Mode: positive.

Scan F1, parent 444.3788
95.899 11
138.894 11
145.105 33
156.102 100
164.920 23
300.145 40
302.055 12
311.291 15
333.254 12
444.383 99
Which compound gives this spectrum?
Likely siloxane background ion. A better scan would help confirm this. Confidence 0.93. tR 9.7 min.

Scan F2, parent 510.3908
104.107 100 C5H14NO+
125.000 4
184.073 20 C5H15NO4P+
510.392 60 precursor
What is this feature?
Probably LPC O-18:0, C26H56NO6P, as [M+H]+. Confidence 0.75. tR 10.0 min.

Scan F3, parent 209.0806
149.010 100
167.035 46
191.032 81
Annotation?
Ion formula probably C11H13O4+. A better scan would help confirm this. Some main peaks are unassigned, so the spectrum may be mixed. tR 10.2 min.

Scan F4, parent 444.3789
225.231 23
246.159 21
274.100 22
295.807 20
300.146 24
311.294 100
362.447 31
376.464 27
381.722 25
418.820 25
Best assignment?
Likely siloxane background ion. A better scan would help confirm this. Confidence 0.93. tR 10.3 min.

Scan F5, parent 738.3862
229.099 5 C13H18KO+
548.252 10 C29H39KN3O5+
549.256 1
738.388 100 precursor
Identity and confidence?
[M+K]+ of C42H57N3O6; best candidate, uncertain: Antioxidant TH-1790, Cc1cc(C(C)(C)C)c(O)c(C)c1Cn1c(=O)n(Cc2c(C)cc(C(C)(C)C)c(O)c2C)c(=O)n(Cc2c(C)cc(C(C)(C)C)c(O)c2C)c1=O. This ion alone may not settle the call. Confidence 0.56. tR 10.4 min.

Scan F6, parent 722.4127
191.143 2
213.125 16 C13H18NaO+
532.278 45
722.413 100 precursor
Identity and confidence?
[M+Na]+ of C42H57N3O6; best candidate, uncertain: Antioxidant TH-1790, Cc1cc(C(C)(C)C)c(O)c(C)c1Cn1c(=O)n(Cc2c(C)cc(C(C)(C)C)c(O)c2C)c(=O)n(Cc2c(C)cc(C(C)(C)C)c(O)c2C)c1=O. Likely class: Benzene and substituted derivatives. Confidence 0.57. tR 10.5 min.
Ranked candidates for C42H57N3O6 [M+Na]+: Antioxidant TH-1790, Cc1cc(C(C)(C)C)c(O)c(C)c1Cn1c(=O)n(Cc2c(C)cc(C(C)(C)C)c(O)c2C)c(=O)n(Cc2c(C)cc(C(C)(C)C)c(O)c2C)c1=O 57%; CCc1cc(Cn2c(=O)n(Cc3cc(CC)c(O)c(C(C)(C)C)c3)c(=O)n(Cc3cc(CC)c(O)c(C(C)(C)C)c3)c2=O)cc(C(C)(C)C)c1O 4%; CC(C)c1cc(Cn2c(=O)n(Cc3cc(C(C)C)c(O)c(C(C)C)c3)c(=O)n(Cc3cc(C(C)C)c(O)c(C(C)C)c3)c2=O)cc(C(C)C)c1O 4%; something else 35%

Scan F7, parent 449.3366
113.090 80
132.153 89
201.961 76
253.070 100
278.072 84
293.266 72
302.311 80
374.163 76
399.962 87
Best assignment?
Ion formula probably C26H45N2O4+. A better scan would help confirm this. tR 10.7 min.

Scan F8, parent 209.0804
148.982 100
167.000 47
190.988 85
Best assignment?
Ion formula probably C11H13O4+. Some main peaks are unassigned, so the spectrum may be mixed. tR 10.9 min.

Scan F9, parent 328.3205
95.085 12 C7H11+
97.101 6 C7H13+
109.101 8 C8H13+
111.117 3
123.117 6 C9H15+
137.132 3
215.070 5
267.268 6 C18H35O+
310.310 29 C20H40NO+
311.294 100 C20H39O2+
328.321 100 precursor
Identity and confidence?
Likely NAE 18:0, CCCCCCCCCCCCCCCCCC(=O)NCCO or a close isomer (C20H41NO2, [M+H]+). Likely class: Organonitrogen compounds. Confidence 0.70. tR 10.9 min.
Ranked candidates for C20H41NO2 [M+H]+: NAE 18:0, CCCCCCCCCCCCCCCCCC(=O)NCCO 70%; something else 30%

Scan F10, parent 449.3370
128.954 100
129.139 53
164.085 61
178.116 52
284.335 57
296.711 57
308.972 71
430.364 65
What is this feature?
Ion formula probably C26H45N2O4+. A better scan would help confirm this. tR 11.0 min.

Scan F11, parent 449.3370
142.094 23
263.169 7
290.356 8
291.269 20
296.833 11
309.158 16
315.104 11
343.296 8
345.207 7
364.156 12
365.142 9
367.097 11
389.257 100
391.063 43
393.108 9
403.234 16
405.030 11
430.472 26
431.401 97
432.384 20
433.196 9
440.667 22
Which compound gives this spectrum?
Ion formula probably C26H45N2O4+. A better scan would help confirm this. Some main peaks are unassigned, so the spectrum may be mixed. tR 11.0 min.

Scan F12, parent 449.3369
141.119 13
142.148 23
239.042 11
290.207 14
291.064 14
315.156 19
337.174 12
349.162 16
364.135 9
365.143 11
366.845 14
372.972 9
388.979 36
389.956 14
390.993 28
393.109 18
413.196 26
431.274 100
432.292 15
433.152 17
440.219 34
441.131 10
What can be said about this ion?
Ion formula probably C26H45N2O4+. A better scan would help confirm this. Some main peaks are unassigned, so the spectrum may be mixed. tR 11.2 min.

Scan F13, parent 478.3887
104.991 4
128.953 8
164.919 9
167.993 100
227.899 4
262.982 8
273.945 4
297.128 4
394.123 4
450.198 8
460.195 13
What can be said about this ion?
Ion formula probably C29H52NO4+. A better scan would help confirm this. Some main peaks are unassigned, so the spectrum may be mixed. tR 11.2 min.

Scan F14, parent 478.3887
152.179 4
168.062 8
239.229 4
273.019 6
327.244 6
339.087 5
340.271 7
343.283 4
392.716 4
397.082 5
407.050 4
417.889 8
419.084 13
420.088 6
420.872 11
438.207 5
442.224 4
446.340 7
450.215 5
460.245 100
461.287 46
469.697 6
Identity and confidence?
Ion formula probably C29H52NO4+. A better scan would help confirm this. Some main peaks are unassigned, so the spectrum may be mixed. tR 11.2 min.

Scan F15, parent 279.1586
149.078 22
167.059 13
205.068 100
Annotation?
Composition C16H23O4+; not identified further. A better scan would help confirm this. Some main peaks are unassigned, so the spectrum may be mixed. tR 11.2 min.

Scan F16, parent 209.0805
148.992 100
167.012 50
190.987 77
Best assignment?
Composition C11H13O4+; not identified further. A better scan would help confirm this. Some main peaks are unassigned, so the spectrum may be mixed. tR 11.2 min.

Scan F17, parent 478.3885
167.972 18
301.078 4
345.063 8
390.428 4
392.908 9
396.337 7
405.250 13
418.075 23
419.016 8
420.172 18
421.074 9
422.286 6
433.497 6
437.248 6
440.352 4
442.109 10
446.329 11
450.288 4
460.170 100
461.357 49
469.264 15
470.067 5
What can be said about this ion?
Ion formula probably C29H52NO4+. A better scan would help confirm this. Some main peaks are unassigned, so the spectrum may be mixed. tR 11.4 min.

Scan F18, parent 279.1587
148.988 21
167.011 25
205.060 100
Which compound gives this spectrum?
Composition C16H23O4+; not identified further. A better scan would help confirm this. Some main peaks are unassigned, so the spectrum may be mixed. tR 11.5 min.

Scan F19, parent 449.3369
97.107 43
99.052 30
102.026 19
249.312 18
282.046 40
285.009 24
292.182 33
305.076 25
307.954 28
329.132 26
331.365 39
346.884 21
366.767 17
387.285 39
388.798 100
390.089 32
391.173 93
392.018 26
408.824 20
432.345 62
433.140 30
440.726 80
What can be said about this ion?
Ion formula probably C26H45N2O4+. A better scan would help confirm this. Some main peaks are unassigned, so the spectrum may be mixed. tR 11.6 min.

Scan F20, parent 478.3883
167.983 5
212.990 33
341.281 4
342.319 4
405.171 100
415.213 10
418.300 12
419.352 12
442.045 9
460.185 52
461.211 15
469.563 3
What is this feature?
Ion formula probably C29H52NO4+. Some main peaks are unassigned, so the spectrum may be mixed. tR 11.6 min.

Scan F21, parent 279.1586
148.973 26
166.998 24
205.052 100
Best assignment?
Ion formula probably C16H23O4+. Some main peaks are unassigned, so the spectrum may be mixed. tR 11.7 min.

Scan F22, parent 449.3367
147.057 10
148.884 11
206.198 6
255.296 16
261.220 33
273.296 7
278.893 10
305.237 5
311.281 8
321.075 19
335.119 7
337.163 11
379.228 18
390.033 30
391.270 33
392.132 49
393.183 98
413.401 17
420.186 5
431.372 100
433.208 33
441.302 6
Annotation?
Ion formula probably C26H45N2O4+. A better scan would help confirm this. Some main peaks are unassigned, so the spectrum may be mixed. tR 11.7 min.

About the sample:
Organism: Homo sapiens
MS platform: LTQ Velos ETD
Sample: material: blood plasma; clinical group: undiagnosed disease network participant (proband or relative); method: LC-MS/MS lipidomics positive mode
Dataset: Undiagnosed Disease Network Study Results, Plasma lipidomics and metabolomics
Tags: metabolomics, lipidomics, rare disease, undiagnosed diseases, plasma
